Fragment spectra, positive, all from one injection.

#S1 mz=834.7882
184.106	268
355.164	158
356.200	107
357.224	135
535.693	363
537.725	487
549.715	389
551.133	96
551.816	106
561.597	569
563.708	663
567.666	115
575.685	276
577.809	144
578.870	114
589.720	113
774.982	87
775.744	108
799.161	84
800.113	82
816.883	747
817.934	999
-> Best ion formula, uncertain: C53H104NO5+. tR 71.9 min.

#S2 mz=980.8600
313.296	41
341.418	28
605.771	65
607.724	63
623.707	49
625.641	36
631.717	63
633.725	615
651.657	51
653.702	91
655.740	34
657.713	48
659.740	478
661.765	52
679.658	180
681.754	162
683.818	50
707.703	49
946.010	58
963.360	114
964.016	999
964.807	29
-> Best ion formula, uncertain: C63H114NO6+. tR 72.3 min.

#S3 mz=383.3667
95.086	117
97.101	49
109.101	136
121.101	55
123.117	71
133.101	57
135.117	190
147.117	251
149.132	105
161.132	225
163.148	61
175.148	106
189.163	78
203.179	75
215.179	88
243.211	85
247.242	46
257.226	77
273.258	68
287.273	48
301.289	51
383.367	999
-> The ion is C28H47+. tR 72.4 min.
Peak assignments: 95.086 = C7H11+ | 97.101 = C7H13+ | 109.101 = C8H13+ | 121.101 = C9H13+ | 123.117 = C9H15+ | 133.101 = C10H13+ | 135.117 = C10H15+ | 147.117 = C11H15+ | 149.132 = C11H17+ | 161.132 = C12H17+ | 163.148 = C12H19+ | 175.148 = C13H19+ | 189.163 = C14H21+ | 203.179 = C15H23+ | 215.179 = C16H23+ | 243.211 = C18H27+ | 247.242 = C18H31+ | 257.226 = C19H29+ | 273.258 = C20H33+ | 287.273 = C21H35+ loss of C7H12 | 301.289 = C22H37+ loss of C6H10 | 383.367 = C28H47+ precursor
Candidates, with the chance of each: Campesterol, CC(C)C(C)CCC(C)C1CCC2C3CC=C4CC(O)CCC4(C)C3CCC12C as [M+H-H2O]+ 0.30 | 6alpha-hydroxycampestanol, CC(C)C(C)CCC(C)C1CCC2C3CC(O)C4CC(O)CCC4(C)C3CCC12C as [M+H-2H2O]+ 0.04 | something else 0.66

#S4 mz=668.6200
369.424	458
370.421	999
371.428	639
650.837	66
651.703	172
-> Best ion formula, uncertain: C41H82NO5+. A better scan would help confirm this. Much of the strong signal is not assigned to this ion. tR 72.4 min.

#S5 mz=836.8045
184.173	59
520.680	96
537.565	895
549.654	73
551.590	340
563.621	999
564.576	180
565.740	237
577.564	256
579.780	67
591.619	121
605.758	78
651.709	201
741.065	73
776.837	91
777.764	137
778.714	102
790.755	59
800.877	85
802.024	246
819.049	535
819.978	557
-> Best ion formula, uncertain: C53H106NO5+. tR 72.5 min.

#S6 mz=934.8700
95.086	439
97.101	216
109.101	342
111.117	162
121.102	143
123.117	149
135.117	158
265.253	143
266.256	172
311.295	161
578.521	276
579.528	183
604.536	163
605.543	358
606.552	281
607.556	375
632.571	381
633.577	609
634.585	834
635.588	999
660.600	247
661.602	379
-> Best ion formula, uncertain: C59H114NO6+. The selected precursor is its M+2 isotope peak. tR 72.7 min.

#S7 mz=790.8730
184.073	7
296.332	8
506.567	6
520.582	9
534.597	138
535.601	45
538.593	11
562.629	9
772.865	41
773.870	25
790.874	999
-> Tentatively N,N-dioctadecyloctadecan-1-amine oxide, CCCCCCCCCCCCCCCCCC[N+]([O-])(CCCCCCCCCCCCCCCCCC)CCCCCCCCCCCCCCCCCC or a related isomer (C54H111NO, [M+H]+). tR 72.8 min.
Peak assignments: 296.332 = C20H42N+ | 506.567 = C35H72N+ | 520.582 = C36H74N+ | 534.597 = C37H76N+ | 538.593 = C36H76NO+ | 562.629 = C39H80N+ | 772.865 = C54H110N+ loss of H2O | 790.874 = C54H112NO+ precursor
Candidates for C54H111NO [M+H]+, with the chance of each: N,N-dioctadecyloctadecan-1-amine oxide, CCCCCCCCCCCCCCCCCC[N+]([O-])(CCCCCCCCCCCCCCCCCC)CCCCCCCCCCCCCCCCCC 0.60 | something else 0.40

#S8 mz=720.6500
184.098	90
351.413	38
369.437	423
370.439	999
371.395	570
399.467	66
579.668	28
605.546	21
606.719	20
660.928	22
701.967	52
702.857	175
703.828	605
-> Best ion formula, uncertain: C45H86NO5+. A better scan would help confirm this. Much of the strong signal is not assigned to this ion. tR 72.8 min.

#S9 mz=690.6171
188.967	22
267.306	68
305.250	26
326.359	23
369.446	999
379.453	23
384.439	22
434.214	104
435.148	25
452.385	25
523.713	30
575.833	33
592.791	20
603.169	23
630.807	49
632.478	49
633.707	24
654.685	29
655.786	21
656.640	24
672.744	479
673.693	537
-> Best ion formula, uncertain: C47H80NO2+. tR 73.0 min.

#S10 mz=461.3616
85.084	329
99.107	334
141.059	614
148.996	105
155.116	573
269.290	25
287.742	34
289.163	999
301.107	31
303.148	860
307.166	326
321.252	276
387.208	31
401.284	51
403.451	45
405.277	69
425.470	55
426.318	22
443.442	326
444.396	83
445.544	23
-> Best ion formula, uncertain: C29H49O4+. A better scan would help confirm this. Much of the strong signal is not assigned to this ion. tR 73.1 min.

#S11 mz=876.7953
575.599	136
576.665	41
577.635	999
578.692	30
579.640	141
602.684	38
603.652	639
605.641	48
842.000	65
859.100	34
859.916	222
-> Best ion formula, uncertain: C55H106NO6+. A better scan would help confirm this. tR 73.1 min.

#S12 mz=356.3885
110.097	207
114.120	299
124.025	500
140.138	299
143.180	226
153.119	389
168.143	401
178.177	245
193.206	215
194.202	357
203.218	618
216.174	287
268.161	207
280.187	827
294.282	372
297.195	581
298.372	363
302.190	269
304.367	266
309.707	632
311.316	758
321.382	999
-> Best ion formula, uncertain: C23H50NO+. Much of the strong signal is not assigned to this ion. tR 73.3 min.

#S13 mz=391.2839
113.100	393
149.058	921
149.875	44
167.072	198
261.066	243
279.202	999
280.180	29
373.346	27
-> Best ion formula, uncertain: C24H39O4+. Much of the strong signal is not assigned to this ion. tR 73.4 min.

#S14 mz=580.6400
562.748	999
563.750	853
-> The ion is C39H82NO+. A better scan would help confirm this. tR 73.4 min.

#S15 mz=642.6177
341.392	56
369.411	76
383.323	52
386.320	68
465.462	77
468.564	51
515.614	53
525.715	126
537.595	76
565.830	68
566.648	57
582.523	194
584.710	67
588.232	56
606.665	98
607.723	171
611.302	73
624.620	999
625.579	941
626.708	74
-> Best ion formula, uncertain: C43H80NO2+. A better scan would help confirm this. tR 73.4 min.

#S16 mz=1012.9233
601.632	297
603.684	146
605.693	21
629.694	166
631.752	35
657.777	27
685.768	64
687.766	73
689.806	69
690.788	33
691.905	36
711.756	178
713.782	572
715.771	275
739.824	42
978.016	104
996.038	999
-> Best ion formula, uncertain: C65H122NO6+. tR 73.4 min.
Peak assignments: 601.632 = C42H81O+ | 603.684 = C43H87+ | 629.694 = C45H89+ | 715.771 = C50H99O+

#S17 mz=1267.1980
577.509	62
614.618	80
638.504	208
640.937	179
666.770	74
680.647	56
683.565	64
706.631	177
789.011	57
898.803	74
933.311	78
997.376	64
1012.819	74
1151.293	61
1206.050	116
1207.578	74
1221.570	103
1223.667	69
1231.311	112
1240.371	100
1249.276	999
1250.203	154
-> Best ion formula, uncertain: C86H156NO4+. Another ion of the same compound would help confirm this. tR 73.4 min.

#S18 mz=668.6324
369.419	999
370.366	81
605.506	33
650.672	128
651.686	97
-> Best ion formula, uncertain: C45H82NO2+. A better scan would help confirm this. tR 73.4 min.

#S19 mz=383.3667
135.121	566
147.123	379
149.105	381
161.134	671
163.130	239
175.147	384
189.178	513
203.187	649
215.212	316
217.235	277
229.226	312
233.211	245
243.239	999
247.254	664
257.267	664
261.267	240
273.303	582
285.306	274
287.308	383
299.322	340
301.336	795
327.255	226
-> The ion is C28H47+. A better scan would help confirm this. Much of the strong signal is not assigned to this ion. tR 73.8 min.

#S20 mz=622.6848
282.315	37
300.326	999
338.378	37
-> Best ion formula, uncertain: C42H88NO+. tR 74.0 min.
Peak assignments: 300.326 = C19H42NO+

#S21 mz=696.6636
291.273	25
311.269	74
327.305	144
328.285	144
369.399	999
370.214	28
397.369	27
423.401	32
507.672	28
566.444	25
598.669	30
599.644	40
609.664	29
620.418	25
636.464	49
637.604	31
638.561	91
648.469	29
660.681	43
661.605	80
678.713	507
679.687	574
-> Best ion formula, uncertain: C47H86NO2+. A better scan would help confirm this. tR 74.1 min.

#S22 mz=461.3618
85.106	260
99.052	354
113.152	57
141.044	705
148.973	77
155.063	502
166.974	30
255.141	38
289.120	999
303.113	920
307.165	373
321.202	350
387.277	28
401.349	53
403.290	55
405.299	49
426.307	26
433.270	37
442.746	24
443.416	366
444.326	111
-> The ion is C29H49O4+. A better scan would help confirm this. Much of the strong signal is not assigned to this ion. tR 74.2 min.

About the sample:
Organism or sample type: Mus musculus; MERS coronavirus
Acquired on: LTQ Orbitrap Velos
Study design: Lipidomics of lungs from hDPP4 transgenic mice infected with mouse-adapted icMERS-CoV at two doses, compared with mock-infected controls, sampled on days 2, 4 and 7. The study is part of a multi-omics compendium of host responses to viral infection.
Preparation in this study: MPLEx chloroform/methanol extraction of lung homogenate; lipid (organic) phase analysed by LC-MS/MS on an LTQ Orbitrap Velos, positive mode, HSS T3 column.
Sample metadata: dose: 5x10^6 pfu; strain: C57BL/6J-hDPP4; material: lung; time: day 7; treatment: icMERS-CoV MA1 infection, 5x10^6 pfu; method: lipidomics LC-MS/MS positive mode, LTQ Orbitrap Velos, HSS T3
Title: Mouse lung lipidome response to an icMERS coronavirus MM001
